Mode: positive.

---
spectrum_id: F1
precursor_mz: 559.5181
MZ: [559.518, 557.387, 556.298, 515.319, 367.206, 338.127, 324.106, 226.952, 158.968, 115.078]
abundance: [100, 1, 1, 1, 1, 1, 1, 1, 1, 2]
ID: Ion formula C34H68N2NaO2+; adduct and structure open. Another ion of the same compound would help confirm this. RT = 625 s

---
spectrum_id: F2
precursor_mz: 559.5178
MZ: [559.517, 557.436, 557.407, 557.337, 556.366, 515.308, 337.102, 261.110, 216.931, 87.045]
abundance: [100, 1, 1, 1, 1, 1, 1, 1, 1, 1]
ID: Ion formula C34H68N2NaO2+; adduct and structure open. Another ion of the same compound would help confirm this. RT = 625 s

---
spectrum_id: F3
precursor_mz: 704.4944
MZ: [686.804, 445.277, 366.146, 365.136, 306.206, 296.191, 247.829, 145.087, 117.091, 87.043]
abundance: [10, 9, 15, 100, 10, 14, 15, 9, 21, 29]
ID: Low-mass fragments fit 117.091 C6H13O2+, 87.043 C4H7O2+. RT = 625 s

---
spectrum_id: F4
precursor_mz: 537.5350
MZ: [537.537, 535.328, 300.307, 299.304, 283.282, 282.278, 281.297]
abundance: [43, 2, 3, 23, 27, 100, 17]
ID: [M+H]+ of C34H68N2O2; a weak lead is N-[2-(hexadecanoylamino)ethyl]hexadecanamide, CCCCCCCCCCCCCCCC(=O)NCCNC(=O)CCCCCCCCCCCCCCC or something close to it. This scan alone may not settle the call. RT = 626 s.
Chance of each structure for C34H68N2O2 [M+H]+: N-[2-(hexadecanoylamino)ethyl]hexadecanamide, CCCCCCCCCCCCCCCC(=O)NCCNC(=O)CCCCCCCCCCCCCCC (0.70) | not listed (0.30)
Annotated peaks: m/z 282.278 C18H36NO+ | m/z 299.304 C18H39N2O+ | m/z 537.537 C34H69N2O2+ (precursor)

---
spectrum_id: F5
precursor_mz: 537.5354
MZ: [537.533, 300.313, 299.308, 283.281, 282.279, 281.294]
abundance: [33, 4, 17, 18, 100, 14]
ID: [M+H]+ of C34H68N2O2; a weak lead is N-[2-(hexadecanoylamino)ethyl]hexadecanamide, CCCCCCCCCCCCCCCC(=O)NCCNC(=O)CCCCCCCCCCCCCCC or something close to it. Likely class: Fatty Acyls. RT = 626 s.
Chance of each structure for C34H68N2O2 [M+H]+: N-[2-(hexadecanoylamino)ethyl]hexadecanamide, CCCCCCCCCCCCCCCC(=O)NCCNC(=O)CCCCCCCCCCCCCCC (0.68) | not listed (0.32)
Annotated peaks: m/z 281.294 C18H37N2+ | m/z 282.279 C18H36NO+ | m/z 537.533 C34H69N2O2+ (precursor)

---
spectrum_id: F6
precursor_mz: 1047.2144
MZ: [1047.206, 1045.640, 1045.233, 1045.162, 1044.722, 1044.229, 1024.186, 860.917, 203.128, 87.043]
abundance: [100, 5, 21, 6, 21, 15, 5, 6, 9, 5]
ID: Low-mass fragments fit 87.043 C4H7O2+. RT = 626 s

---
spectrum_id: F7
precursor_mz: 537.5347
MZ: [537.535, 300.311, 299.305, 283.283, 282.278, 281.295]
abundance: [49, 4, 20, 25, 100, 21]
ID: [M+H]+ of C34H68N2O2; a weak lead is N-[2-(hexadecanoylamino)ethyl]hexadecanamide, CCCCCCCCCCCCCCCC(=O)NCCNC(=O)CCCCCCCCCCCCCCC or something close to it. Likely class: Fatty Acyls. RT = 627 s.
Chance of each structure for C34H68N2O2 [M+H]+: N-[2-(hexadecanoylamino)ethyl]hexadecanamide, CCCCCCCCCCCCCCCC(=O)NCCNC(=O)CCCCCCCCCCCCCCC (0.68) | not listed (0.32)
Annotated peaks: m/z 281.295 C18H37N2+ | m/z 282.278 C18H36NO+ | m/z 299.305 C18H39N2O+ | m/z 537.535 C34H69N2O2+ (precursor)

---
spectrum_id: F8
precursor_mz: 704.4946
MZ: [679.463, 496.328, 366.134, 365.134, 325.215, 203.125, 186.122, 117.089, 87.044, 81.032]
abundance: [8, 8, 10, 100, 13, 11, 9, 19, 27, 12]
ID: Low-mass fragments fit 87.044 C4H7O2+. RT = 627 s

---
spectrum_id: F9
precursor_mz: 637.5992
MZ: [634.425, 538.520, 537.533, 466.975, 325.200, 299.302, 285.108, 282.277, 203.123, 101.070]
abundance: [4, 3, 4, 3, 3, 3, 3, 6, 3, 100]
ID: Reads as inorganic or metal-containing ion. This scan alone may not settle the call. RT = 628 s

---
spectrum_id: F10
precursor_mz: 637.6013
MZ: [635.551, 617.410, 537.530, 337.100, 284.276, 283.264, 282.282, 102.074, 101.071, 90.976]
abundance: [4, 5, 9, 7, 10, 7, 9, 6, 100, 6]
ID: Reads as inorganic or metal-containing ion. This scan alone may not settle the call. RT = 630 s

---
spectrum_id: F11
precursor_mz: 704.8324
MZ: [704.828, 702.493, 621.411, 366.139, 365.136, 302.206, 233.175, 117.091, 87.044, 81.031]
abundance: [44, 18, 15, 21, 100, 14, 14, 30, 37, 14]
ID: Low-mass fragments fit 117.091 C6H13O2+, 87.044 C4H7O2+. RT = 631 s

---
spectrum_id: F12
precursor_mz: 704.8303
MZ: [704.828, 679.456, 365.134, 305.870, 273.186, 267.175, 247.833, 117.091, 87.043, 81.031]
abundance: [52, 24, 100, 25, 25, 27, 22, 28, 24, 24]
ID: Low-mass fragments fit 117.091 C6H13O2+, 87.043 C4H7O2+. RT = 631 s

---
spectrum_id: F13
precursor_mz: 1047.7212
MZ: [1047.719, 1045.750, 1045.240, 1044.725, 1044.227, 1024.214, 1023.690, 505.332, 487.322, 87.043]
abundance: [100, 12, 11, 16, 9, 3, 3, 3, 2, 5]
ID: Low-mass fragments fit 87.043 C4H7O2+. RT = 631 s

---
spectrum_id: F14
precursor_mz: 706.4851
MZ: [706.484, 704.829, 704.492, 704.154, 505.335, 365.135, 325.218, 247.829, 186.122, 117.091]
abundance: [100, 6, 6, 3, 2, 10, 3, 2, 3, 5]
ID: Low-mass fragments fit 117.091 C6H13O2+. RT = 635 s

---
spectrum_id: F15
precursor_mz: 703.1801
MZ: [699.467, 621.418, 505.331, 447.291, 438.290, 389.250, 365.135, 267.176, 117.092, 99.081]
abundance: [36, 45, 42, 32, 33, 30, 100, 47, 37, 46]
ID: Low-mass fragments fit 117.092 C6H13O2+, 99.081 C6H11O+. RT = 639 s

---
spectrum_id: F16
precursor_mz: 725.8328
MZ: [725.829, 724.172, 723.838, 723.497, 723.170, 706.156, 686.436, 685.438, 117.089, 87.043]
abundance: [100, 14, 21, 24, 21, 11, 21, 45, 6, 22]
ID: Low-mass fragments fit 87.043 C4H7O2+. RT = 645 s

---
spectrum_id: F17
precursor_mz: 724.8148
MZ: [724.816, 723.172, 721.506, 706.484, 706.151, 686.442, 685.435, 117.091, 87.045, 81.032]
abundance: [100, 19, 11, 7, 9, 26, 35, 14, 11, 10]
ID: Low-mass fragments fit 117.091 C6H13O2+, 87.045 C4H7O2+. RT = 645 s

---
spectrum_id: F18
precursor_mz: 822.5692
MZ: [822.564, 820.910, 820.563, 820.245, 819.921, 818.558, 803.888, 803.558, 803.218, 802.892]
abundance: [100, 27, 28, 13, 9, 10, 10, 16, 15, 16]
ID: Not annotated. RT = 647 s

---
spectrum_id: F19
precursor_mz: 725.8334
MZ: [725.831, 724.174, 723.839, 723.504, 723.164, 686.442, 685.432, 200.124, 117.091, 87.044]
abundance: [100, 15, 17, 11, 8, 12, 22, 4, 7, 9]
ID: Low-mass fragments fit 117.091 C6H13O2+, 87.044 C4H7O2+. RT = 647 s

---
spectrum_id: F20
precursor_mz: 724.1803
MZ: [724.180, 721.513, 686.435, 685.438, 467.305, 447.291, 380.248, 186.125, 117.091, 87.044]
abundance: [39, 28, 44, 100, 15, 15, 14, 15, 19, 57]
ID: Low-mass fragments fit 117.091 C6H13O2+, 87.044 C4H7O2+. RT = 647 s

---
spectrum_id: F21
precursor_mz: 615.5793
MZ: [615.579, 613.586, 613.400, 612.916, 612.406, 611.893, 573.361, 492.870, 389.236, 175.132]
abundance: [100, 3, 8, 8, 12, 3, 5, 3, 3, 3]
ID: Tentative composition C38H76N2NaO2+. Another ion of the same compound would help confirm this. RT = 648 s

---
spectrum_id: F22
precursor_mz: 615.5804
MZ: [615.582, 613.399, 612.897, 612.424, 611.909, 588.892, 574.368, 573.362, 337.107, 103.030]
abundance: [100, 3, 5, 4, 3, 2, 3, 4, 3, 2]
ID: Tentative composition C38H76N2NaO2+. Another ion of the same compound would help confirm this. RT = 648 s

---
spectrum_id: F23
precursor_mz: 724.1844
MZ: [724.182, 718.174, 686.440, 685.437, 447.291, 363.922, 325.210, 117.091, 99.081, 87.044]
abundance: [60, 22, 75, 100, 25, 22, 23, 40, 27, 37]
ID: Low-mass fragments fit 117.091 C6H13O2+, 99.081 C6H11O+, 87.044 C4H7O2+. RT = 650 s

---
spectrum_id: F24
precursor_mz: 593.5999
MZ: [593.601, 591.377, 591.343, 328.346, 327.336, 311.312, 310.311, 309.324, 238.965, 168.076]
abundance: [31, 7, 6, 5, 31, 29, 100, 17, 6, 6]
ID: [M+H]+ of C38H76N2O2; a weak lead is CCCCCCCCCCCCCCCCCC(=O)NCCNC(=O)CCCCCCCCCCCCCCCCC or something close to it. This scan alone may not settle the call. RT = 650 s.
Chance of each structure for C38H76N2O2 [M+H]+: CCCCCCCCCCCCCCCCCC(=O)NCCNC(=O)CCCCCCCCCCCCCCCCC (0.62) | CC(C)CCCCCCCCCCCCCCC(=O)NCCNC(=O)CCCCCCCCCCCCCCC(C)C (0.07) | not listed (0.31)
Annotated peaks: m/z 309.324 C20H41N2+ | m/z 310.311 C20H40NO+ | m/z 327.336 C20H43N2O+ | m/z 593.601 C38H77N2O2+ (precursor)

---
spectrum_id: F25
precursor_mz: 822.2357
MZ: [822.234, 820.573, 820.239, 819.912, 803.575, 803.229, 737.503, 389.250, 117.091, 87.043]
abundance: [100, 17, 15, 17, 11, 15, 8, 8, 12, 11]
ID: Low-mass fragments fit 117.091 C6H13O2+, 87.043 C4H7O2+. RT = 651 s

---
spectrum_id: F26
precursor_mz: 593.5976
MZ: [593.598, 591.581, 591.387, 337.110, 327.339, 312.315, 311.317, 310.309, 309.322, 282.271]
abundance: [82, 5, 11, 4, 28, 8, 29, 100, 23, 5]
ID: [M+H]+ of C38H76N2O2; a weak lead is CCCCCCCCCCCCCCCCCC(=O)NCCNC(=O)CCCCCCCCCCCCCCCCC or something close to it. This scan alone may not settle the call. RT = 652 s.
Chance of each structure for C38H76N2O2 [M+H]+: CCCCCCCCCCCCCCCCCC(=O)NCCNC(=O)CCCCCCCCCCCCCCCCC (0.66) | CC(C)CCCCCCCCCCCCCCC(=O)NCCNC(=O)CCCCCCCCCCCCCCC(C)C (0.06) | not listed (0.28)
Annotated peaks: m/z 310.309 C20H40NO+ | m/z 593.598 C38H77N2O2+ (precursor)

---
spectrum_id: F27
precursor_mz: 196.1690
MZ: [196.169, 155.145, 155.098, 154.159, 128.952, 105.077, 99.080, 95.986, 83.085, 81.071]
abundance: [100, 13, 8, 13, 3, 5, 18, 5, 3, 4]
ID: Tentative composition C12H22NO+. RT = 660 s

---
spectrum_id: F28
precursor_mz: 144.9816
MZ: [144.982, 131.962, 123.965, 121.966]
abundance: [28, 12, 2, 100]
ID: Reads as inorganic or metal-containing ion. RT = 661 s

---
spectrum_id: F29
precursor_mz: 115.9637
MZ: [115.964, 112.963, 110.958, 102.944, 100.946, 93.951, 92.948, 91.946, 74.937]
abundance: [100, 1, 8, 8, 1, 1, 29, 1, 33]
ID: Reads as inorganic or metal-containing ion. RT = 664 s

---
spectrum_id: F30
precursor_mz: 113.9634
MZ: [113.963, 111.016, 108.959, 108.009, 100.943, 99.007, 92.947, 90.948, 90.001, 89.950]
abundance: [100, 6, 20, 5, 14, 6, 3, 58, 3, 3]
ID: Reads as inorganic or metal-containing ion. RT = 665 s

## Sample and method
Source: Homo sapiens
Mass spectrometer: maXis
Sample metadata: material: feces
Data set: Danone fermentation study
Accession: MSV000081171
